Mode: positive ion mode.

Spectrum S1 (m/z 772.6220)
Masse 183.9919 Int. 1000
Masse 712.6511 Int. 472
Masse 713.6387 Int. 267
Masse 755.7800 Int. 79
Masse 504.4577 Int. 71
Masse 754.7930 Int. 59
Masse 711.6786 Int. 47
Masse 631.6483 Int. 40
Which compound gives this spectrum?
Tentative composition C44H87NO7P+. Class: Glycerophospholipids. This scan alone may not settle the call. Confidence 0.71. tR 66.3 min.
Fragment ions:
  183.9919 C7H5O4P+•

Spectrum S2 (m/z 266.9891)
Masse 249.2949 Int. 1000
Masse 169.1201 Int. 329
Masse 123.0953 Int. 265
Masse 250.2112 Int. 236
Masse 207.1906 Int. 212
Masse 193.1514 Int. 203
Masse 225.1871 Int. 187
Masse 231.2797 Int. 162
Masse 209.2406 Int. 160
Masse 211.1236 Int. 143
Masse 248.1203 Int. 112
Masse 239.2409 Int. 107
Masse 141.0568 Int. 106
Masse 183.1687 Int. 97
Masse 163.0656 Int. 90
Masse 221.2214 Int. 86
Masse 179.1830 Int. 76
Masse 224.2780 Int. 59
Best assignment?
Likely inorganic or metal-containing ion. This scan alone may not settle the call. Confidence 0.78. tR 66.4 min.

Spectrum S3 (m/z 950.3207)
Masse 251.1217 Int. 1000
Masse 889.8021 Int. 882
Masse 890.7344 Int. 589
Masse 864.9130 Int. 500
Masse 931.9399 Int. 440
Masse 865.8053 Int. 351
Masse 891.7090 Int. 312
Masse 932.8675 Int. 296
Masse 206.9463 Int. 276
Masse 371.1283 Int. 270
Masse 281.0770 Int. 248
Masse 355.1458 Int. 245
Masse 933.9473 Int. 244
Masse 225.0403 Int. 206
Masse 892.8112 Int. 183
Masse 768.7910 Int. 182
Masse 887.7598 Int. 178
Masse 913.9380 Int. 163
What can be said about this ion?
Likely siloxane background ion. This scan alone may not settle the call. Confidence 0.93. tR 66.4 min.

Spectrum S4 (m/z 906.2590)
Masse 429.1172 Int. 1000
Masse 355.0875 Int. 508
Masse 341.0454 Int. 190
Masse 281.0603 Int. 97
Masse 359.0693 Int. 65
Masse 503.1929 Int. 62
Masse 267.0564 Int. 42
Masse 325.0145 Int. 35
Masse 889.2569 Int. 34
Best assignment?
Likely siloxane background ion. This scan alone may not settle the call. Confidence 0.93. tR 66.4 min.

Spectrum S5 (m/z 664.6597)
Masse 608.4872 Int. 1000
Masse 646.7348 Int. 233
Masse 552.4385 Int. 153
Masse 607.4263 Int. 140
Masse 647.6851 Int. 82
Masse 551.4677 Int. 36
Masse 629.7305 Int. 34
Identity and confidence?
Tentative composition C43H86NO3+. Another ion of the same compound would help confirm this. Some main peaks are unassigned, so the spectrum may be mixed. tR 66.5 min.

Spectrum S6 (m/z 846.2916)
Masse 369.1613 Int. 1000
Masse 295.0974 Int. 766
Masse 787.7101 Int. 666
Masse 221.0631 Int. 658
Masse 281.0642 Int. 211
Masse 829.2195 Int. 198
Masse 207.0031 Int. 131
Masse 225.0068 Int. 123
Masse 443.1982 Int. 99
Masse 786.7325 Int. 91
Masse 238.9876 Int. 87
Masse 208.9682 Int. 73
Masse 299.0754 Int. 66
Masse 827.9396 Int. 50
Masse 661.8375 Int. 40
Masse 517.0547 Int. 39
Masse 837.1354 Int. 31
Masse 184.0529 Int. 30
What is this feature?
Likely siloxane background ion. This scan alone may not settle the call. Confidence 0.93. tR 66.6 min.

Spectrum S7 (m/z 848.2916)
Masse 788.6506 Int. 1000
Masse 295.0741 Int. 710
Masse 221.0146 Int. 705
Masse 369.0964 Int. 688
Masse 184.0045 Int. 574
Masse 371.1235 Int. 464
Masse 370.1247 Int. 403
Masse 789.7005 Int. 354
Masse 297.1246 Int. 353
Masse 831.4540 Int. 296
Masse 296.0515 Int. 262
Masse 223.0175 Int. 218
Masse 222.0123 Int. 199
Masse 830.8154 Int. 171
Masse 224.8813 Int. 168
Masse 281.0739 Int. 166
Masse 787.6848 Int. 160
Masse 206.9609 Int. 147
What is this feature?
Likely siloxane background ion. This scan alone may not settle the call. Confidence 0.93. tR 66.6 min.

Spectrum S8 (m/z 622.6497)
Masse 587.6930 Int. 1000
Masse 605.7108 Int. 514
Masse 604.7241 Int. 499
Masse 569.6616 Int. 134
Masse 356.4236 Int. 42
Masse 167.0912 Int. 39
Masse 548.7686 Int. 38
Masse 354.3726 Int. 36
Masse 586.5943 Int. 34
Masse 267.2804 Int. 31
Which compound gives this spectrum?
The ion is C41H84NO2+. This scan alone may not settle the call. Some main peaks are unassigned, so the spectrum may be mixed. tR 66.7 min.

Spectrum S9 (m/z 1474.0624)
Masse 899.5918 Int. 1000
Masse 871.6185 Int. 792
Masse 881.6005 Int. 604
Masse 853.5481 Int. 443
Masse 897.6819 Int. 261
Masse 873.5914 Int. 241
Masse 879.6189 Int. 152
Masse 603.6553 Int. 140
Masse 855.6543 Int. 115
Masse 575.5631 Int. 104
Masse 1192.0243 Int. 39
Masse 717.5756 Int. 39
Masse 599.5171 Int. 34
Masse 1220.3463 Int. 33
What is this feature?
Tentative composition C81H152NO17P2+. What was isolated is the M+1 isotope of that ion. tR 66.9 min.

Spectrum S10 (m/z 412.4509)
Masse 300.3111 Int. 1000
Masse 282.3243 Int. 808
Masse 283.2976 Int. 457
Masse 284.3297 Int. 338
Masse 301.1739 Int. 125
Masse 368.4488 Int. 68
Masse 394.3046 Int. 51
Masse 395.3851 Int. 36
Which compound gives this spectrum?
The ion is C27H58NO+. This scan alone may not settle the call. Some main peaks are unassigned, so the spectrum may be mixed. tR 67.0 min.

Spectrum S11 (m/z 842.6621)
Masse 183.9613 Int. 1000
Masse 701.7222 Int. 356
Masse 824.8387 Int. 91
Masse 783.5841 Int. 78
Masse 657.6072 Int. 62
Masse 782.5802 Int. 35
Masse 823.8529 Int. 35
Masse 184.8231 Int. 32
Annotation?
Tentative composition C48H93NO8P+. This scan alone may not settle the call. Some main peaks are unassigned, so the spectrum may be mixed. tR 67.0 min.

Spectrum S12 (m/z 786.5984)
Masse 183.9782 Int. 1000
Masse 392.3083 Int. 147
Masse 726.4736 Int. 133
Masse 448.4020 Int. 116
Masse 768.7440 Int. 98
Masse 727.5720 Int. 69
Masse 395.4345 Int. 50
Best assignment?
Tentative composition C44H85NO8P+. This scan alone may not settle the call. tR 67.1 min.

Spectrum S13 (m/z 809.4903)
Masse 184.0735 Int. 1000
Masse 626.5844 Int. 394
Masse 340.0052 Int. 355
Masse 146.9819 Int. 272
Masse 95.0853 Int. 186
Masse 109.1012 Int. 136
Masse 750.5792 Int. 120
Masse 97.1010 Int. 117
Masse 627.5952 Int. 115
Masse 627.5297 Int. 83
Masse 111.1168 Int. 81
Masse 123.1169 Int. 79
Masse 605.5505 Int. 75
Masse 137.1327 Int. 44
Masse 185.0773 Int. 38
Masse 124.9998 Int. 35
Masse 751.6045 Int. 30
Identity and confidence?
By mass alone: 123.1169 C9H15+, 111.1168 C8H15+, 109.1012 C8H13+, 97.1010 C7H13+, 95.0853 C7H11+. tR 67.3 min.

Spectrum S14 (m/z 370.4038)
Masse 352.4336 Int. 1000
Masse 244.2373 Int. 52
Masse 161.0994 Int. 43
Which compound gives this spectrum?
Tentative composition C24H52NO+. This scan alone may not settle the call. tR 67.4 min.

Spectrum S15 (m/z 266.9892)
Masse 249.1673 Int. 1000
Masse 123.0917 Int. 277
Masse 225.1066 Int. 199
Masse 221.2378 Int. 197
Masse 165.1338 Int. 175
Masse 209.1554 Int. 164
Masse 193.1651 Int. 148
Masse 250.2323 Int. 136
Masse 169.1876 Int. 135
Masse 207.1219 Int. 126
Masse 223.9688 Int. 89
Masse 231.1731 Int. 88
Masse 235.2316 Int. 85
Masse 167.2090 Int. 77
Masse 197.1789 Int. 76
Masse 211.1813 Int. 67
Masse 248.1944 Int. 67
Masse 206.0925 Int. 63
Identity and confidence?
Likely inorganic or metal-containing ion. This scan alone may not settle the call. Confidence 0.78. tR 67.4 min.

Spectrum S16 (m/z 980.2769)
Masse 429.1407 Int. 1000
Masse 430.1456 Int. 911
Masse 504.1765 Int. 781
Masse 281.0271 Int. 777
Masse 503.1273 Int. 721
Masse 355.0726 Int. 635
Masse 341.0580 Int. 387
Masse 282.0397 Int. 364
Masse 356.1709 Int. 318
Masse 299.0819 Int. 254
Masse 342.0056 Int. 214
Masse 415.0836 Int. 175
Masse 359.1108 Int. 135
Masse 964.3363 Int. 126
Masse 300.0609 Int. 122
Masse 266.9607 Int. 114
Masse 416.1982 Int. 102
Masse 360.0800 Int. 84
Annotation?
Likely siloxane background ion. This scan alone may not settle the call. Confidence 0.93. tR 67.5 min.

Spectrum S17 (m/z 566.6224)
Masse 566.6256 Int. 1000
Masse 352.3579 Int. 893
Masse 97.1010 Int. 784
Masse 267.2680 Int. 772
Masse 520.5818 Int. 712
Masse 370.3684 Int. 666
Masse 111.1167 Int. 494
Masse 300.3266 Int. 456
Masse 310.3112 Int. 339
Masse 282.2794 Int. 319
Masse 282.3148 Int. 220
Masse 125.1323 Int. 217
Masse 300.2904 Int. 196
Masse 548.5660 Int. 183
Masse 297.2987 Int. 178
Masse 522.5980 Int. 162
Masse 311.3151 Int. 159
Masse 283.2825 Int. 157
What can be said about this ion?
Likely formula C38H79NO ([M+H]+, ion C38H80NO+). Confidence 0.74. tR 67.6 min.
Fragment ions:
  97.1010 C7H13+
  111.1167 C8H15+
  125.1323 C9H17+
  267.2680 C18H35O+
  282.3148 C19H40N+
  300.3266 C19H42NO+
  520.5818 C36H74N+ (C2H6O lost)
  522.5980 C36H76N+ (C2H4O lost)
  566.6256 C38H80NO+ (precursor)
Ranked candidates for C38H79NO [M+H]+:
  11% CCCCCCCCCCCCCCCCCCC[NH+]([O-])CCCCCCCCCCCCCCCCCCC (in silico)
  89% none of these

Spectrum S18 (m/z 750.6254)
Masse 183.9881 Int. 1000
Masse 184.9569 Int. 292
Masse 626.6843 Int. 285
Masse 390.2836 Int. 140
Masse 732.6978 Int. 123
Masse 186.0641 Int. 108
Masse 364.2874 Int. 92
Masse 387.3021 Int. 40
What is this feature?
Tentative composition C45H84NO7+. Confidence 0.80. tR 67.9 min.
Fragment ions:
  390.2836 C20H40NO6+

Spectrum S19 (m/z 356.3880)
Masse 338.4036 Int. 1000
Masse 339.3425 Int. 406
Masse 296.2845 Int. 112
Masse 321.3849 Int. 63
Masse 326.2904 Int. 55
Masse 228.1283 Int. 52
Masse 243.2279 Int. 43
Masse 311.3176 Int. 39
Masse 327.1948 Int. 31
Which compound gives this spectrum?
Tentative composition C23H50NO+. This scan alone may not settle the call. Some main peaks are unassigned, so the spectrum may be mixed. tR 68.1 min.

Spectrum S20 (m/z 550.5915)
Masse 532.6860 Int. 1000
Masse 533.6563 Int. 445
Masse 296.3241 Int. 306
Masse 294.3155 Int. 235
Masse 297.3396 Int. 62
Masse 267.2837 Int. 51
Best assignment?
Tentative composition C37H76NO+. This scan alone may not settle the call. tR 68.1 min.

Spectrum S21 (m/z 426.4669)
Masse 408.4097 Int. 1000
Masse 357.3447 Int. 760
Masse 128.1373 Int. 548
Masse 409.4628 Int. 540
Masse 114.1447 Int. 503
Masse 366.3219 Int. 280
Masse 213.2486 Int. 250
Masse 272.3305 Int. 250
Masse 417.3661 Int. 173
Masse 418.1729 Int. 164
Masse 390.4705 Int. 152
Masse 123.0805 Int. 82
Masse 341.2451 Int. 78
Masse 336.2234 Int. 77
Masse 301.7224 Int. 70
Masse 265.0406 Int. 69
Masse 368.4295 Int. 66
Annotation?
The ion is C28H60NO+. This scan alone may not settle the call. Some main peaks are unassigned, so the spectrum may be mixed. tR 68.2 min.

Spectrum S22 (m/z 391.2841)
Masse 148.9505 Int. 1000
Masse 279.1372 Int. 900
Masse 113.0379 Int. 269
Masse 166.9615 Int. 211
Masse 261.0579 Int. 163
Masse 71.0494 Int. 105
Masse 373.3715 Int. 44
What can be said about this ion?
Tentative composition C24H39O4+. This scan alone may not settle the call. Some main peaks are unassigned, so the spectrum may be mixed. tR 68.3 min.

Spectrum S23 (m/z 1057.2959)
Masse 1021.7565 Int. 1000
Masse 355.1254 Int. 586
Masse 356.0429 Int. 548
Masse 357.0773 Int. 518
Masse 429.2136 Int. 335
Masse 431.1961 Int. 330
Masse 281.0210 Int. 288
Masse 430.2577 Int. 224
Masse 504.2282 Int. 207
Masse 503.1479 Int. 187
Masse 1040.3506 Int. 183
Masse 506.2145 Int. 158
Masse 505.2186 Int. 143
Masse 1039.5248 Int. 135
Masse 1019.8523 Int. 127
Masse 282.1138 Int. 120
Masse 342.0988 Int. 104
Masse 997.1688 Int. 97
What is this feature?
Likely siloxane background ion. This scan alone may not settle the call. Confidence 0.93. tR 68.4 min.

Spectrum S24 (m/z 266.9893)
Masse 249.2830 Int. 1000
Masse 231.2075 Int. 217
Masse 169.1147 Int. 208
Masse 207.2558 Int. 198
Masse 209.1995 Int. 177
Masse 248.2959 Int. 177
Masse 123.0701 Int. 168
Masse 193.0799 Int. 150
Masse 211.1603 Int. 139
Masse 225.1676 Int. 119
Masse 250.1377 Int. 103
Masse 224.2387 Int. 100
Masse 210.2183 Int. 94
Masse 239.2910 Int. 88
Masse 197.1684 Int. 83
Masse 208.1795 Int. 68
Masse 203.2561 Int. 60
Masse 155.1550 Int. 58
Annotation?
Likely inorganic or metal-containing ion. This scan alone may not settle the call. Confidence 0.78. tR 68.5 min.

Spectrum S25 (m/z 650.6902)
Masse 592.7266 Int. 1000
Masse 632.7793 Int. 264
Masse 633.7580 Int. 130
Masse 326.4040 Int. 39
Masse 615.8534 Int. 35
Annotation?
Likely inorganic or metal-containing ion. Confidence 0.80. tR 68.5 min.

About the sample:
Organism: Homo sapiens
Acquired on: LTQ Orbitrap Velos
Preparation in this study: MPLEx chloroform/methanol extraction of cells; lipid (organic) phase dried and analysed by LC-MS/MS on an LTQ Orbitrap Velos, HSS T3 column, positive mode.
Time: 36 h
Material: primary lung fibroblasts
Method: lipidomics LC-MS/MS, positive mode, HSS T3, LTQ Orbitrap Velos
Treatment: icMERS-CoV infection
Project: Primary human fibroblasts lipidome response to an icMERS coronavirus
